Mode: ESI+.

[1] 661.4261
67.0542:2[C5H7+] 81.0696:3[C6H9+] 93.0697:2[C7H9+] 95.0853:10[C7H11+] 99.0803:2[C6H11O+] 109.1009:3[C8H13+] 121.1008:2 125.0955:2[C8H13O+] 135.0802:8[C9H11O+] 136.0835:2 137.0592:2[C8H9O2+] 173.1171:4[C9H17O3+] 191.1059:3[C12H15O2+] 195.0989:2[C9H16NaO3+] 225.1092:4[C10H18NaO4+] 259.1326:2[C16H19O3+] 277.2158:4[C18H29O2+] 293.2099:2[C18H29O3+] 295.2261:5[C18H31O3+] 315.1928:2[C18H28NaO3+] 331.1878:8[C18H28NaO4+] 332.1907:2 333.2030:13[C18H30NaO4+] 334.2047:2 335.2183:8[C18H32NaO4+] 347.1821:4[C18H28NaO5+] 348.1832:3 349.1987:28[C18H30NaO5+] 350.2001:3 351.2138:29[C18H32NaO5+] 352.2191:3 353.2320:3[C20H33O5+] 371.2206:2 535.3220:2[C28H48NaO8+] 643.4156:7[C36H60NaO8+] 661.4265:100[precursor]
Annotation: Best ion formula, uncertain: C36H62NaO9+. Estimated probability 0.59. Eluted at 401 s.

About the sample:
Organism: Alternaria
Instrument: Q Exactive
Method: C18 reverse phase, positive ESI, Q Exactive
Time: 3 weeks
Extract: ethyl acetate
Material: fungal culture extract
Title: Chemical and Genetic Fungal Diversity
Accession: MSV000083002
